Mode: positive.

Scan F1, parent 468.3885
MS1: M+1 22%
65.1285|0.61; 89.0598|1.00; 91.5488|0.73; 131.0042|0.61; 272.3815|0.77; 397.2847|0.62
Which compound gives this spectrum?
Tentative composition C24H54NO7+. Some main peaks are unassigned, so the spectrum may be mixed. It comes off at 4.4 min. Energy setting: 50.

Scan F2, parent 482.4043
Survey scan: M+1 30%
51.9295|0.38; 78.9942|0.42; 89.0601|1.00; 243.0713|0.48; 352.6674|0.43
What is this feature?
The ion is C25H56NO7+. This scan alone may not settle the call. Some main peaks are unassigned, so the spectrum may be mixed. It comes off at 4.4 min. Energy setting: 50.

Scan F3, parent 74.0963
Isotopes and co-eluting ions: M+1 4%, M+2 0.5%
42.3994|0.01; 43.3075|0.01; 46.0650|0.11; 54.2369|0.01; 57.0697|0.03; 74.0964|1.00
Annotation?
The ion is C4H12N+. May be an in-source fragment. It comes off at 4.5 min. Energy setting: 50.
Assigned peaks: 74.0964 precursor | 57.0697 C4H9+ (NH3 lost) | 46.0650 C2H8N+ (C2H4 lost)

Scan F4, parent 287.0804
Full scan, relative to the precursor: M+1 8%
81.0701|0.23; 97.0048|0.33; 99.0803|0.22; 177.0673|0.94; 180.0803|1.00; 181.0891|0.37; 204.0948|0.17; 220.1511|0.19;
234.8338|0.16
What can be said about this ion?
Tentative composition C9H21O6P2+. It comes off at 4.5 min. Energy setting: 50.

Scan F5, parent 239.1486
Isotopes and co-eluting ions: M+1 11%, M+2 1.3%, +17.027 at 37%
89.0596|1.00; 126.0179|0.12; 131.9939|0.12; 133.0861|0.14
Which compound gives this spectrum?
Tentatively pentaethylene glycol, OCCOCCOCCOCCOCCO (C10H22O6, [M+H]+). It comes off at 4.5 min. Energy setting: 50.
Candidates for C10H22O6 [M+H]+, with the chance of each: pentaethylene glycol, OCCOCCOCCOCCOCCO: 0.59 | not listed: 0.41
Assigned peaks: 133.0861 C6H13O3+ | 89.0596 C4H9O2+

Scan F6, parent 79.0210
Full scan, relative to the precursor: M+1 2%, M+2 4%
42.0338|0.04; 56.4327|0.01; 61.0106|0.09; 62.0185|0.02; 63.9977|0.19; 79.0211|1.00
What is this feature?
Likely Dimethyl sulfoxide, C[S+](C)[O-] (C2H6OS, [M+H]+). It comes off at 4.4 min. Energy setting: 50.
Candidates for C2H6OS [M+H]+, with the chance of each: Dimethyl sulfoxide, C[S+](C)[O-]: 0.90 | not listed: 0.10
Assigned peaks: 79.0211 precursor | 61.0106 C2H5S+ (H2O lost)

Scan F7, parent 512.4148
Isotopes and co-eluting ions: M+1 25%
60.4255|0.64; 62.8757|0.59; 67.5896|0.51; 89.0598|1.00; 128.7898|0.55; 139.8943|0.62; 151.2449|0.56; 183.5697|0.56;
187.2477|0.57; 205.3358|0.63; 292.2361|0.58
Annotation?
Tentative composition C26H58NO8+. Some main peaks are unassigned, so the spectrum may be mixed. It comes off at 4.5 min. Energy setting: 50.

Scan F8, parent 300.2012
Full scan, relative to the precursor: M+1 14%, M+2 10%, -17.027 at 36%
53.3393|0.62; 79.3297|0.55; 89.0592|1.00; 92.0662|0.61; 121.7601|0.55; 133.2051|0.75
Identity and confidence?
Tentative composition C12H30NO7+. This scan alone may not settle the call. Some main peaks are unassigned, so the spectrum may be mixed. It comes off at 4.4 min. Energy setting: 50.

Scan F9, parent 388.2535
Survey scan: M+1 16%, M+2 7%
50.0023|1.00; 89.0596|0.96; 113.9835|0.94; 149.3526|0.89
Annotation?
Tentative composition C16H38NO9+. It comes off at 4.4 min. Energy setting: 50.
Assigned peaks: 89.0596 C4H9O2+

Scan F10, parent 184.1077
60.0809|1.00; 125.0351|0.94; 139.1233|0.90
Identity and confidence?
Tentative composition C8H14N3O2+. The spectrum may be mixed. It comes off at 4.5 min. Energy setting: 50.
Candidates for C8H14N3O2 [M]+, with the chance of each: C[N+](C)(C)Cc1c[nH]c(=O)[nH]c1=O (in silico): 0.23 | not listed: 0.77
Assigned peaks: 125.0351 C5H5N2O2+ (C3H9N lost) | 60.0809 C3H10N+

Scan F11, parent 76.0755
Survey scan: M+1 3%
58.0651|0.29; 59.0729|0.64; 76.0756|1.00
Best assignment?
Best structure, with high confidence: Trimethylamine N-oxide, C[N+](C)(C)[O-] (C3H9NO, [M+H]+). It comes off at 4.5 min. Energy setting: 50.
Candidates for C3H9NO [M+H]+, with the chance of each: Trimethylamine N-oxide, C[N+](C)(C)[O-]: 0.90 | not listed: 0.10
Assigned peaks: 76.0756 precursor | 58.0651 C3H8N+ (H2O lost)

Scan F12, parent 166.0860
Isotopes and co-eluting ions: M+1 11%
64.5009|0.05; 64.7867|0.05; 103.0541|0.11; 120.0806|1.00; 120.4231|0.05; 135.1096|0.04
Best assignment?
Likely formula C9H11NO2 ([M+H]+, ion C9H12NO2+). It comes off at 4.5 min. Energy setting: 50.
Candidates for C9H11NO2 [M+H]+, with the chance of each: Phenylalanine, NC(Cc1ccccc1)C(=O)O: 0.37 | not listed: 0.63
Assigned peaks: 120.0806 C8H10N+ (CH2O2 lost) | 103.0541 C8H7+ (CH5NO2 lost)

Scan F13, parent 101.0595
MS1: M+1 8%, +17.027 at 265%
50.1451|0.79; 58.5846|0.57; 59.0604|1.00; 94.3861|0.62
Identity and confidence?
The ion is C5H9O2+. This scan alone may not settle the call. Some main peaks are unassigned, so the spectrum may be mixed. It comes off at 4.5 min. Energy setting: 50.

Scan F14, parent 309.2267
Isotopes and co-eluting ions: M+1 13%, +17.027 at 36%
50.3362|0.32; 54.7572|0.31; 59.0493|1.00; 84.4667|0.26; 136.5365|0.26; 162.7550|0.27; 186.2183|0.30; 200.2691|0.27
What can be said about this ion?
The ion is C15H33O6+. This scan alone may not settle the call. Some main peaks are unassigned, so the spectrum may be mixed. It comes off at 4.5 min. Energy setting: 50.

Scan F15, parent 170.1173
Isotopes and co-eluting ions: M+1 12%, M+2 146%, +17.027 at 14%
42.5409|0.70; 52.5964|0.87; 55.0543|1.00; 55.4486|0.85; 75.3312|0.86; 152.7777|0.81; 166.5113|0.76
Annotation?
The ion is C9H16NO2+. This scan alone may not settle the call. Some main peaks are unassigned, so the spectrum may be mixed. It comes off at 4.5 min. Energy setting: 50.

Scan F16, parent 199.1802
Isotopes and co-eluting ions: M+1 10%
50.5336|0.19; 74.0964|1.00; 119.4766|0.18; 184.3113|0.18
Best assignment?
Likely formula C11H22N2O ([M+H]+, ion C11H23N2O+). This scan alone may not settle the call. It comes off at 4.4 min. Energy setting: 50.
Candidates for C11H22N2O [M+H]+, with the chance of each: 3-cyclohexyl-1,1-diethylurea, CCN(CC)C(=O)NC1CCCCC1: 0.30 | not listed: 0.70
Assigned peaks: 74.0964 C4H12N+

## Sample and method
Organism: Homo sapiens (uninfected)
Mass spectrometer: Thermo Orbitrap Exploris 240
This injection: material: red blood cells; time: 12 h; health: uninfected; dose: 41 µM; chromatography: HILIC; Atlantis Premier BEH Z-HILIC (100 x 2.1mm, 1.7um)
Project: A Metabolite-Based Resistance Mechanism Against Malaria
